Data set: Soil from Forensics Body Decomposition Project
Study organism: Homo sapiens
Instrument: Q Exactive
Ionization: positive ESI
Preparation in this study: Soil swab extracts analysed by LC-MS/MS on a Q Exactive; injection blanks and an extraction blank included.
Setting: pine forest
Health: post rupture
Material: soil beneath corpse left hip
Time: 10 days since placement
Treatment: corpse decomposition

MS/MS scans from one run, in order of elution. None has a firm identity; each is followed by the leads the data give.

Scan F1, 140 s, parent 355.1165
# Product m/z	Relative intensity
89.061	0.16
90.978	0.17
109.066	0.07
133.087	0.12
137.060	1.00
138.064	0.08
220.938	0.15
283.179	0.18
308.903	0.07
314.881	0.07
Low-mass fragments fit 133.087 C6H13O3+, 109.066 C7H9O+.

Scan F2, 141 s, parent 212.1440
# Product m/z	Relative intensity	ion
88.076	0.11
91.055	1.00	C7H7+ benzyl/tropylium
92.059	0.10
95.086	0.04
107.087	0.04
120.081	0.14	C8H10N+ (*N(C)Cc1ccccc1)
149.942	0.09
181.104	0.11
212.144	0.47	precursor
[M+H]+ of C15H17N, probably dibemethine, CN(Cc1ccccc1)Cc1ccccc1. Likely class: Benzene and substituted derivatives. Confidence 0.77.
Structure candidates for C15H17N [M+H]+, most likely first: dibemethine, CN(Cc1ccccc1)Cc1ccccc1: 0.77; none of these: 0.23

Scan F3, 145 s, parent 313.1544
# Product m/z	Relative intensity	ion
105.035	0.07
105.071	0.08
120.081	1.00	C8H10N+
121.086	0.09
133.065	0.58	C9H9O+
149.060	0.47	C9H9O2+
166.089	0.08
248.902	0.05
266.915	0.04
271.169	0.04
[M+H]+ of C18H20N2O3; a weak lead is Phe-Phe, NC(Cc1ccccc1)C(=O)NC(Cc1ccccc1)C(=O)O or something close to it. Likely class: Carboxylic acids and derivatives. Confidence 0.60.
Structure candidates for C18H20N2O3 [M+H]+, most likely first: Phe-Phe, NC(Cc1ccccc1)C(=O)NC(Cc1ccccc1)C(=O)O: 0.60; NC(Cc1ccccc1)C(=O)NCCOC(=O)c1ccccc1 (in silico): 0.04; none of these: 0.36

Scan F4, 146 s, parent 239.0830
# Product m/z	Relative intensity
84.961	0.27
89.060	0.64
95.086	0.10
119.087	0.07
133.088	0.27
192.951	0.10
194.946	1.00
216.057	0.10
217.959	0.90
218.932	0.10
Low-mass fragments fit 119.087 C9H11+, 95.086 C7H11+.

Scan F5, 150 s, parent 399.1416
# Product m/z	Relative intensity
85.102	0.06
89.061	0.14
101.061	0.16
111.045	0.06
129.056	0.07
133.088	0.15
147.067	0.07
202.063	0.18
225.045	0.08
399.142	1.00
Tentative composition C20H24NaO7+. A better scan would help confirm this.

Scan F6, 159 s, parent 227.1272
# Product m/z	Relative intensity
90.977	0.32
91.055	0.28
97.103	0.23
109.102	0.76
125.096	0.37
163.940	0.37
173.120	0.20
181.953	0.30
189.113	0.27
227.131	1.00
Low-mass fragments fit 109.102 C8H13+, 91.055 C7H7+. Commonly read as 91.055 (benzyl or tropylium), though other structures fit.

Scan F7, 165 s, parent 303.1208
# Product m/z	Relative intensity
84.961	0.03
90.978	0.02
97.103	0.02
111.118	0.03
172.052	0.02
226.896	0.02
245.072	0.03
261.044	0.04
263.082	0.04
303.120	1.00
Tentative composition C15H20NaO5+. A better scan would help confirm this.

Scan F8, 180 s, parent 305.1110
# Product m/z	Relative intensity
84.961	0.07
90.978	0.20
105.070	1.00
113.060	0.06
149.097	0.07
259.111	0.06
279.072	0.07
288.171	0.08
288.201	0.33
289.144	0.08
Low-mass fragments fit 149.097 C10H13O+, 105.070 C8H9+.
